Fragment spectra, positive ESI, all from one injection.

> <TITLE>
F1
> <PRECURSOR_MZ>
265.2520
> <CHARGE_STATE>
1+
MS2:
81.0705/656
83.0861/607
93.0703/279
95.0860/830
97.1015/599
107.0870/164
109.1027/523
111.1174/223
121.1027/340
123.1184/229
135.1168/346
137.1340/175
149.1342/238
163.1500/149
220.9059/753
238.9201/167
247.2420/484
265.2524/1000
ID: Tentative composition C18H33O+. A better scan would help confirm this. Retention 464 s.
Assigned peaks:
  81.0705 = C6H9+
  83.0861 = C6H11+
  93.0703 = C7H9+
  95.0860 = C7H11+
  97.1015 = C7H13+
  107.0870 = C8H11+
  109.1027 = C8H13+
  111.1174 = C8H15+
  121.1027 = C9H13+
  123.1184 = C9H15+
  135.1168 = C10H15+
  137.1340 = C10H17+
  149.1342 = C11H17+
  163.1500 = C12H19+
  247.2420 = C18H31+ (loss of H2O)
  265.2524 = C18H33O+ (precursor)

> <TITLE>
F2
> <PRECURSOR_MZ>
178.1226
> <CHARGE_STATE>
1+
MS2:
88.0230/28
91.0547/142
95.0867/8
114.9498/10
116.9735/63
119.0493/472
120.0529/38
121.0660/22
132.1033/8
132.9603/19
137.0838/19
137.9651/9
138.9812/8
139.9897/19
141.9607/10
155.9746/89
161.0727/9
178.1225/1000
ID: Composition C11H16NO+; not identified further. A better scan would help confirm this. Retention 465 s.
Assigned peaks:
  91.0547 = C7H7+ (loss of C4H9NO)
  119.0493 = C8H7O+ (loss of C3H9N)
  121.0660 = C8H9O+ (loss of C3H7N)
  178.1225 = C11H16NO+ (precursor)

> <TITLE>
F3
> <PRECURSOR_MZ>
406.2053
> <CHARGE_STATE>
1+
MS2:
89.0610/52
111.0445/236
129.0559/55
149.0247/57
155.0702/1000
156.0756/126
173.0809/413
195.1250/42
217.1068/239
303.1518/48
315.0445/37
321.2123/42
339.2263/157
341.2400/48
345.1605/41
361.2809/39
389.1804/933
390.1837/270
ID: [M+NH4]+ of C18H28O9; a weak lead is 1,4,7,14,17-pentaoxacyclotricosane-8,13,18,23-tetrone, O=C1CCCCC(=O)OCCOC(=O)CCCCC(=O)OCCOCCO1 or something close to it. Retention 465 s.
Assigned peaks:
  89.0610 = C4H9O2+
  111.0445 = C6H7O2+
  129.0559 = C6H9O3+
  149.0247 = C8H5O3+
  155.0702 = C8H11O3+
  173.0809 = C8H13O4+
  195.1250 = C8H19O5+
  217.1068 = C10H17O5+
  389.1804 = C18H29O9+ (loss of NH3)
Structure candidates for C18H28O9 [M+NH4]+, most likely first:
  1,4,7,14,17-pentaoxacyclotricosane-8,13,18,23-tetrone, O=C1CCCCC(=O)OCCOC(=O)CCCCC(=O)OCCOCCO1 0.38
  something else 0.62

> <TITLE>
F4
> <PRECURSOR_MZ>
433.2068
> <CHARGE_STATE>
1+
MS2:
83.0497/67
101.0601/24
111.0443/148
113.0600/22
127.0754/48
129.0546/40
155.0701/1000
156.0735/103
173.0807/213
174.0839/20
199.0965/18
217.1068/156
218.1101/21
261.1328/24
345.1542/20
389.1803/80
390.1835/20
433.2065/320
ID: [M+H]+ of C20H32O10; best candidate, uncertain: 1,4,7,14,17,20-hexaoxacyclohexacosane-8,13,21,26-tetrone, O=C1CCCCC(=O)OCCOCCOC(=O)CCCCC(=O)OCCOCCO1. Retention 464 s.
Assigned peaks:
  83.0497 = C5H7O+
  111.0443 = C6H7O2+
  127.0754 = C7H11O2+
  155.0701 = C8H11O3+
  173.0807 = C8H13O4+
  217.1068 = C10H17O5+
  389.1803 = C18H29O9+ (loss of C2H4O)
  433.2065 = C20H33O10+ (precursor)
Structure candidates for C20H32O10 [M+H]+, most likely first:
  1,4,7,14,17,20-hexaoxacyclohexacosane-8,13,21,26-tetrone, O=C1CCCCC(=O)OCCOCCOC(=O)CCCCC(=O)OCCOCCO1 0.67
  something else 0.33

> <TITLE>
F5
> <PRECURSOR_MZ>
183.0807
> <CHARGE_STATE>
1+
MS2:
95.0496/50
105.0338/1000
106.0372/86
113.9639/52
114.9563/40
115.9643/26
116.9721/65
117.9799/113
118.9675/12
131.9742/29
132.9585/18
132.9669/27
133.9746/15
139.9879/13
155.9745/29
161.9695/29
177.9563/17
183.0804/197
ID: Likely Benzophenone, O=C(c1ccccc1)c1ccccc1 (C13H10O, [M+H]+). Retention 465 s.
Assigned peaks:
  95.0496 = C6H7O+ (loss of C7H4)
  105.0338 = C7H5O+ benzoyl
  183.0804 = C13H11O+ (precursor)
Structure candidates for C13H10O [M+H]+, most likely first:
  Benzophenone, O=C(c1ccccc1)c1ccccc1 0.78
  something else 0.22

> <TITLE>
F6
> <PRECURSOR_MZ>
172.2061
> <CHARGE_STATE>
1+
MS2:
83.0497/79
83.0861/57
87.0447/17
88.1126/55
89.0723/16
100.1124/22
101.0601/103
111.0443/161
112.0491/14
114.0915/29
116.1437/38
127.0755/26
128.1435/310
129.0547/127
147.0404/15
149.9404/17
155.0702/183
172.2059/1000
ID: Tentative composition C11H26N+. This spectrum alone may not be enough to confirm it. Retention 464 s.

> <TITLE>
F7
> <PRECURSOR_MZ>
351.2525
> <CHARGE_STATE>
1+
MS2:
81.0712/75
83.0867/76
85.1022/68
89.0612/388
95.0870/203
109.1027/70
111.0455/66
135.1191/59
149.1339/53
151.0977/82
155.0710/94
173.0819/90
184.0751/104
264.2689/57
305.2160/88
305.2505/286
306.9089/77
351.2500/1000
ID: Tentative composition C19H36NaO4+. A better scan would help confirm this. Retention 464 s.
Assigned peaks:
  81.0712 = C6H9+
  83.0867 = C6H11+
  85.1022 = C6H13+
  95.0870 = C7H11+
  109.1027 = C8H13+
  111.0455 = C6H7O2+
  135.1191 = C10H15+
  149.1339 = C11H17+
  151.0977 = C6H15O4+
  155.0710 = C8H11O3+
  173.0819 = C8H13O4+
  351.2500 = C19H36NaO4+ (precursor)

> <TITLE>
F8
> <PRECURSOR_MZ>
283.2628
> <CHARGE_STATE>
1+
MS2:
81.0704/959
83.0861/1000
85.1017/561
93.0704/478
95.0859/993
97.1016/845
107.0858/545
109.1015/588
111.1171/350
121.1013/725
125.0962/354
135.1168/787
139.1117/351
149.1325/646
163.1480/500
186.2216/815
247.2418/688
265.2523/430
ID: Tentative composition C18H35O2+. A better scan would help confirm this. Retention 463 s.
Assigned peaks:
  81.0704 = C6H9+
  83.0861 = C6H11+
  85.1017 = C6H13+
  93.0704 = C7H9+
  95.0859 = C7H11+
  97.1016 = C7H13+
  107.0858 = C8H11+
  109.1015 = C8H13+
  111.1171 = C8H15+
  121.1013 = C9H13+
  125.0962 = C8H13O+
  135.1168 = C10H15+
  139.1117 = C9H15O+
  149.1325 = C11H17+
  247.2418 = C18H31+ (loss of 2 H2O)
  265.2523 = C18H33O+ (loss of H2O)

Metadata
Acquired on: Q Exactive
Preparation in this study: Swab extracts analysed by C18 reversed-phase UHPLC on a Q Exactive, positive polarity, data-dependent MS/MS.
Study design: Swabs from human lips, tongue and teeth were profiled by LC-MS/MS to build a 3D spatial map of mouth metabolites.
Method: C18 RP-UHPLC, Q Exactive, positive mode
Run type: standard
Dataset: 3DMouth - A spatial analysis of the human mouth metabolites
Tags: Human, Swab, Mouth, Teeth
MassIVE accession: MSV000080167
